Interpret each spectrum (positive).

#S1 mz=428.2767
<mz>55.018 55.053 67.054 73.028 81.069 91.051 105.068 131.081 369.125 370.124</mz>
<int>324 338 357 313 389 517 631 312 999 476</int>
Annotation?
Tentative composition C26H38NO4+. Another ion of the same compound would help confirm this. Some main peaks are unassigned, so the spectrum may be mixed. Retention time: 1.7 min.

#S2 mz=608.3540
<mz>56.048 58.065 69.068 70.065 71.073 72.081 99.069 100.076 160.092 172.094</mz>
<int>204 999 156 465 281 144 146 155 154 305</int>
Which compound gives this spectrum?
Fragments with one fitting formula: 72.081 C4H10N+, 70.065 C4H8N+, 69.068 C5H9+, 58.065 C3H8N+. Often a marker: 70.065 (proline immonium); isomers are possible. No confident formula. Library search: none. Retention time: 2.3 min.

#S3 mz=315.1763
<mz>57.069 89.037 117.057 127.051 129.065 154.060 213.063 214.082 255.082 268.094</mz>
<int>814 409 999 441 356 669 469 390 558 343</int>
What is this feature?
Fragments with one fitting formula: 57.069 C4H9+. No confident formula. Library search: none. Retention time: 1.5 min.

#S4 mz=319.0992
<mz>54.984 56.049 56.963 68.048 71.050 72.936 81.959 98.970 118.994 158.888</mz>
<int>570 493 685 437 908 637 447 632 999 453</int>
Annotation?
Fragments with one fitting formula: 56.049 C3H6N+. No confident formula. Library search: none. Retention time: 0.5 min.

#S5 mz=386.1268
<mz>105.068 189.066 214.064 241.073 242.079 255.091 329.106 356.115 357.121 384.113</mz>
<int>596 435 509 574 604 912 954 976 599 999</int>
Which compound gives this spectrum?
Precursor loses CH2O to 356.115. No confident formula. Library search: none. Retention time: 1.8 min.

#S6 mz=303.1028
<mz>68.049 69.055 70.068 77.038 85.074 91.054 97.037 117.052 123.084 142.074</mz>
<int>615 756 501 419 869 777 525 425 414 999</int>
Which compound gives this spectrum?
Fragments with one fitting formula: 91.054 C7H7+. Often a marker: 91.054 (benzyl or tropylium); isomers are possible. No confident formula. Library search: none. Retention time: 0.7 min.

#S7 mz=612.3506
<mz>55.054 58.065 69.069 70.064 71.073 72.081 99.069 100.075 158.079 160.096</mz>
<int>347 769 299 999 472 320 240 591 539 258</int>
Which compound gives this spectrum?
Fragments with one fitting formula: 72.081 C4H10N+, 70.064 C4H8N+, 69.069 C5H9+, 58.065 C3H8N+, 55.054 C4H7+. Often a marker: 70.064 (proline immonium); isomers are possible. Tentative formulas, best first: C28H55NO11P+ (score 0.20, explains 97%); C35H50NO8+ (score 0.18, explains 94%). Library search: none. Retention time: 2.1 min.

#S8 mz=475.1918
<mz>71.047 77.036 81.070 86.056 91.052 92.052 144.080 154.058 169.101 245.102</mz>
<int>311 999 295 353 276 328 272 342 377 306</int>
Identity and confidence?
Fragments with one fitting formula: 81.070 C6H9+. No confident formula. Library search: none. Retention time: 1.7 min.

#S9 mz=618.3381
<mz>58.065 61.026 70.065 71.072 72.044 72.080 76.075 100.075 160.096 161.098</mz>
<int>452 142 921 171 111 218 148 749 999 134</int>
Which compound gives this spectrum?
Fragments with one fitting formula: 76.075 C3H10NO+, 72.080 C4H10N+, 72.044 C3H6NO+, 70.065 C4H8N+, 58.065 C3H8N+. Often a marker: 70.065 (proline immonium); isomers are possible. No confident formula. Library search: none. Retention time: 2.2 min.

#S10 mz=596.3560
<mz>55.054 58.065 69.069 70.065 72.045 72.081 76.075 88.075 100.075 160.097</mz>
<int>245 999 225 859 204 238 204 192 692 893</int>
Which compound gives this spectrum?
Fragments with one fitting formula: 88.075 C4H10NO+, 76.075 C3H10NO+, 72.081 C4H10N+, 72.045 C3H6NO+, 70.065 C4H8N+, 69.069 C5H9+, 58.065 C3H8N+, 55.054 C4H7+. Often a marker: 70.065 (proline immonium); isomers are possible. Tentative formulas, best first: C35H50NO7+ (score 0.21, explains 93%). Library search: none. Retention time: 2.2 min.

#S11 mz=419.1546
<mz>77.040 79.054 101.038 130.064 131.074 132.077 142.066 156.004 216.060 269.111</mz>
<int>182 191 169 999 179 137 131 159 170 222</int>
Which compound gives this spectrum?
Tentative formulas, best first: C19H23N4O7+ (score 0.13, explains 91%). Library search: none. Retention time: 1.3 min.

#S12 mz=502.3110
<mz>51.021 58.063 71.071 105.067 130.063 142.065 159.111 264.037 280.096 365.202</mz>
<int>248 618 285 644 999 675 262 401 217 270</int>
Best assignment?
Tentative composition C29H44NO6+. This scan alone may not settle the call. Estimated probability 0.74. Retention time: 1.7 min.
Peak formulas, by exact mass: m/z 51.021 C4H3+; m/z 58.063 C3H8N+; m/z 130.063 C9H8N+; m/z 142.065 C10H8N+

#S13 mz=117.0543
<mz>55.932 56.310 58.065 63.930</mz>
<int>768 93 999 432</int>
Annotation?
Tentative composition C5H9O3+. Some main peaks are unassigned, so the spectrum may be mixed. Retention time: 0.6 min.

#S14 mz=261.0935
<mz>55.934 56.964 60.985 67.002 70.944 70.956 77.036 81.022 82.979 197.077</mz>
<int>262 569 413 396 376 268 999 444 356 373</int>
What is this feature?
Precursor loses CH2O2 + H2O to 197.077. No confident formula. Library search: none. Retention time: 0.5 min.

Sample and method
Sample origin: Antarctic bacteria
Mass spectrometer: Agilent QTOF
Study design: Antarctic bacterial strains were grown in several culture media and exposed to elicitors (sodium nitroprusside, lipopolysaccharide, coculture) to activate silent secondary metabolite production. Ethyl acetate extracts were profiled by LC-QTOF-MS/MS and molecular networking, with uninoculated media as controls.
Run details: medium: CGA; treatment: lipopolysaccharide (LPS)
Data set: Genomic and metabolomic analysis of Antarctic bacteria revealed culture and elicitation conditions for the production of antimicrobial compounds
Tags: Metabolome, Antarctic, Bacteria
